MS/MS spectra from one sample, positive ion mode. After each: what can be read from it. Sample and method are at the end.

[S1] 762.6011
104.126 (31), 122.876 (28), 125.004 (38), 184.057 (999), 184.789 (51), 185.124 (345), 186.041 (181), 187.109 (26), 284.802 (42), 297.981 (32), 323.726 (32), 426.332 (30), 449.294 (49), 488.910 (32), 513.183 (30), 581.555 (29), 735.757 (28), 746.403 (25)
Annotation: Best ion formula, uncertain: C42H85NO8P+. Retention time: 3393 s.

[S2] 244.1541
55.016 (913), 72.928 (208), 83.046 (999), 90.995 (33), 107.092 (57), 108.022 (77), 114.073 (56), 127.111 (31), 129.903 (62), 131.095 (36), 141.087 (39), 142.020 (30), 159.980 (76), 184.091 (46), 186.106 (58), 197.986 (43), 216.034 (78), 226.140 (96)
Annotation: Best ion formula, uncertain: C12H22NO4+. Some main peaks are unassigned, so the spectrum may be mixed. Retention time: 3388 s.

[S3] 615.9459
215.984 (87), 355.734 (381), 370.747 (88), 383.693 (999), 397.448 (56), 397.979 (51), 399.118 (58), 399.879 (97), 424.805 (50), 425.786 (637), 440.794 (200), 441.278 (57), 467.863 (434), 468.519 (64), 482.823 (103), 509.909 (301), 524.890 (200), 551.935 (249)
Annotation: Likely inorganic or metal-containing ion. Confidence 0.65. Retention time: 3391 s.

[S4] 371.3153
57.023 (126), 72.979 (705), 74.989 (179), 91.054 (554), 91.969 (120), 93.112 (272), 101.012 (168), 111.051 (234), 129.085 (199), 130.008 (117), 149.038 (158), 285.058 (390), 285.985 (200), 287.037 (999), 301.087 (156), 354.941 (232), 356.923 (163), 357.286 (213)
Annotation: No formula scored well. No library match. Retention time: 3389 s.

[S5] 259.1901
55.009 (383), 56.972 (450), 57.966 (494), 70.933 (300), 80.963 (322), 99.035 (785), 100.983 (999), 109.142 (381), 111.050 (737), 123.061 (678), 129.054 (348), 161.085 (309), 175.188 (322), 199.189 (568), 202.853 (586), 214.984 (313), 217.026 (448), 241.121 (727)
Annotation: No formula scored well. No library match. Retention time: 3388 s.

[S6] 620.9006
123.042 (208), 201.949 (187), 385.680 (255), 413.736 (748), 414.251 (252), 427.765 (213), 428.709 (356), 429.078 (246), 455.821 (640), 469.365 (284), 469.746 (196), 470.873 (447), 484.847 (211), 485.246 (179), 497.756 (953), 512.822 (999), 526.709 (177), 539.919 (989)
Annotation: Likely inorganic or metal-containing ion. Confidence 0.65. Retention time: 3387 s.

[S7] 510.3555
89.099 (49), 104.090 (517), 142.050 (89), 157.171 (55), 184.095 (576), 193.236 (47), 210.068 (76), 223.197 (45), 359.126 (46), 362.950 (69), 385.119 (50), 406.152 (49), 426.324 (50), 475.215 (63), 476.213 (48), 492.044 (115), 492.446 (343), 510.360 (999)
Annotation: No formula scored well. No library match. Retention time: 3396 s.

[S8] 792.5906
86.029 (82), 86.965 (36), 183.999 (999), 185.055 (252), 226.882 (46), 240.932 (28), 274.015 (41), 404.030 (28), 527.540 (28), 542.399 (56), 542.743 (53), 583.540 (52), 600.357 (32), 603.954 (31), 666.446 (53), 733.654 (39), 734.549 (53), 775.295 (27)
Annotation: Best ion formula, uncertain: C46H83NO7P+. Retention time: 3391 s.

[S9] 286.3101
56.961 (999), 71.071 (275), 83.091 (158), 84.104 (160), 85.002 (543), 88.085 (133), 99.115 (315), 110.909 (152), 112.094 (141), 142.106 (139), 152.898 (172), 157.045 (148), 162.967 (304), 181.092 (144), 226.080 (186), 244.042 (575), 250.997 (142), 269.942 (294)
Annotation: No formula scored well. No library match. Retention time: 3388 s.

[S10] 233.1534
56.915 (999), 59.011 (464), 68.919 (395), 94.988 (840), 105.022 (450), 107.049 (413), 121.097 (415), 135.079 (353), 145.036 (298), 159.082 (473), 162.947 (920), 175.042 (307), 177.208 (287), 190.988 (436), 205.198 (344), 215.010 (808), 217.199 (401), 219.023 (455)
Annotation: Best ion formula, uncertain: C15H21O2+. Retention time: 3395 s.

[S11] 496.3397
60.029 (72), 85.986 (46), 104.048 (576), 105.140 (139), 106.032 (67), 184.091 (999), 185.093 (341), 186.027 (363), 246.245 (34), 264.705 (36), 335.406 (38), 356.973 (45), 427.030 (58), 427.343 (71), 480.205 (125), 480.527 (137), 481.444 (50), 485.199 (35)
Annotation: The ion is C24H51NO7P+. This scan alone may not settle the call. Some main peaks are unassigned, so the spectrum may be mixed. Retention time: 3393 s.

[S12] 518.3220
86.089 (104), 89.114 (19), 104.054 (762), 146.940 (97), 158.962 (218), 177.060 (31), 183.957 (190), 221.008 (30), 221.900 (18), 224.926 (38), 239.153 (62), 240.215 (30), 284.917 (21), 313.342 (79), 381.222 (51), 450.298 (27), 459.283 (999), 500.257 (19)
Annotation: Best ion formula, uncertain: C24H50NNaO7P+. Retention time: 3393 s.

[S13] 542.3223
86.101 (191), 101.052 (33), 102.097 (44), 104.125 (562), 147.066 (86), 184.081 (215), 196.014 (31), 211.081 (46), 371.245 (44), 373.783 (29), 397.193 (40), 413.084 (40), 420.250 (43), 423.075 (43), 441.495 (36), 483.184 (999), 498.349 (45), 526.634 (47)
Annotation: The ion is C26H50NNaO7P+. Another ion of the same compound would help confirm this. Some main peaks are unassigned, so the spectrum may be mixed. Retention time: 3394 s.

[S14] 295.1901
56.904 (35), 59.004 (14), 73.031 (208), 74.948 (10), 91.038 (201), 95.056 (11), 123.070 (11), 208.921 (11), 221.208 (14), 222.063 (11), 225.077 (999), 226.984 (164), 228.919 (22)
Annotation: Likely siloxane background ion. This scan alone may not settle the call. Confidence 0.93. Retention time: 3393 s.

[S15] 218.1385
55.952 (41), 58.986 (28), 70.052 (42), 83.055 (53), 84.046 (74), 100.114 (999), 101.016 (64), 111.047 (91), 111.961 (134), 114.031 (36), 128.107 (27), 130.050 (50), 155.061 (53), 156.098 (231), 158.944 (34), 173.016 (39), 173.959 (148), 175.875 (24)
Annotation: Best ion formula, uncertain: C10H20NO4+. Some main peaks are unassigned, so the spectrum may be mixed. Retention time: 3390 s.

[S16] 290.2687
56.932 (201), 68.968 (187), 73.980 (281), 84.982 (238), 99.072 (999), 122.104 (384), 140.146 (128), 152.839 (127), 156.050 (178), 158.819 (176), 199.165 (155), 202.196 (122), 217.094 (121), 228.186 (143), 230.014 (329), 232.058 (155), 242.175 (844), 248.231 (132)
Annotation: No formula scored well. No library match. Retention time: 3388 s.

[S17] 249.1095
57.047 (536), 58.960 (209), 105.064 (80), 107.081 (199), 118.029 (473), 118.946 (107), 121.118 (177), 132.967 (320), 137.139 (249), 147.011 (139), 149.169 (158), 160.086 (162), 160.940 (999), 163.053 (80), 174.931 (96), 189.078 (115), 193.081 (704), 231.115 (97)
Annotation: The ion is C12H18NaO4+. Another ion of the same compound would help confirm this. Some main peaks are unassigned, so the spectrum may be mixed. Retention time: 3389 s.

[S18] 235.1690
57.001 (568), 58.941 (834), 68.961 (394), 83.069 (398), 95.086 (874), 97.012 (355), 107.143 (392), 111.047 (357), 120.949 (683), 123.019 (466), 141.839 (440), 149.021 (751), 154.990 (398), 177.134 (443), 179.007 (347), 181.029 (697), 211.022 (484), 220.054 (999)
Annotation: Best ion formula, uncertain: C15H23O2+. Some main peaks are unassigned, so the spectrum may be mixed. Retention time: 3388 s.

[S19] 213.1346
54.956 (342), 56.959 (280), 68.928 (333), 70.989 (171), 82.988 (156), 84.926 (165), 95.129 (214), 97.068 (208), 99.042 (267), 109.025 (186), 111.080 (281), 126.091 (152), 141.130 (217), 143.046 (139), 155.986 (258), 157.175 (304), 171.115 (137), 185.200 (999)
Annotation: No formula scored well. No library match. Retention time: 3392 s.

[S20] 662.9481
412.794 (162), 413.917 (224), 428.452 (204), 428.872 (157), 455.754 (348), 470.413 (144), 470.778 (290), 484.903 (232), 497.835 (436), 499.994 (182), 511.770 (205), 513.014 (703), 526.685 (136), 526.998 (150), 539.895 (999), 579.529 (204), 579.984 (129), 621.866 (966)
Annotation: Likely inorganic or metal-containing ion. Confidence 0.65. Retention time: 3393 s.

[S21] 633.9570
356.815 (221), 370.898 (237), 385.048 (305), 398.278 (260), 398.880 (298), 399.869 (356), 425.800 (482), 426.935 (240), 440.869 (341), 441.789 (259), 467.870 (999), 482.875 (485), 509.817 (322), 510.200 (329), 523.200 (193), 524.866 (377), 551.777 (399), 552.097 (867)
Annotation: Likely inorganic or metal-containing ion. Confidence 0.65. Retention time: 3396 s.

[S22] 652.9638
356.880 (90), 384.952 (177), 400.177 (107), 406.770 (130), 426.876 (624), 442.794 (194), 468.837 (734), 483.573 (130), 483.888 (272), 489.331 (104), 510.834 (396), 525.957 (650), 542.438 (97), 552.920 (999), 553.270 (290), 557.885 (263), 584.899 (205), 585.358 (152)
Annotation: Likely inorganic or metal-containing ion. Confidence 0.65. Retention time: 3395 s.

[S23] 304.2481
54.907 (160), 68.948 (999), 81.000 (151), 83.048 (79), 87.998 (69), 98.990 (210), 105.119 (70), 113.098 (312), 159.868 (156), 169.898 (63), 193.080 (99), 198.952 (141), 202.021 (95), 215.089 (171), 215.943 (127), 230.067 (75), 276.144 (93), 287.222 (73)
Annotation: Best ion formula, uncertain: C16H34NO4+. Some main peaks are unassigned, so the spectrum may be mixed. Retention time: 3395 s.

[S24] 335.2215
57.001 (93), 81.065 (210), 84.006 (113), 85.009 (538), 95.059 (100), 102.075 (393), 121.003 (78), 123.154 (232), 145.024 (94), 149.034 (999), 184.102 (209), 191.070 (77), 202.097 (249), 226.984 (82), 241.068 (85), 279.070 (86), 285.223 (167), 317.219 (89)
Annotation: Best ion formula, uncertain: C20H31O4+. Retention time: 3388 s.

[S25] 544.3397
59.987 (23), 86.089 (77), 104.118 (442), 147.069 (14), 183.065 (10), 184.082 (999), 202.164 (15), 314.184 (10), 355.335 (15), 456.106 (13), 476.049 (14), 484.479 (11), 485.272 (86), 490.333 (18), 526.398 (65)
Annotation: The ion is C28H51NO7P+. This scan alone may not settle the call. Retention time: 3391 s.

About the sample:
Sample origin: Homo sapiens
Mass spectrometer: Orbitrap Eclipse
Preparation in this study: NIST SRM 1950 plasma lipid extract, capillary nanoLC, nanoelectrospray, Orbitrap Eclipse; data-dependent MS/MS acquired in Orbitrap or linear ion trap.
Sample: method: MS/MS in quadrupole linear ion trap; material: plasma (NIST SRM 1950 reference material)
Study: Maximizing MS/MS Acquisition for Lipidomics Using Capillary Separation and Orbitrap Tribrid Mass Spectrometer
Tags: lipidomics, nanoLC, tribrid instrument
MassIVE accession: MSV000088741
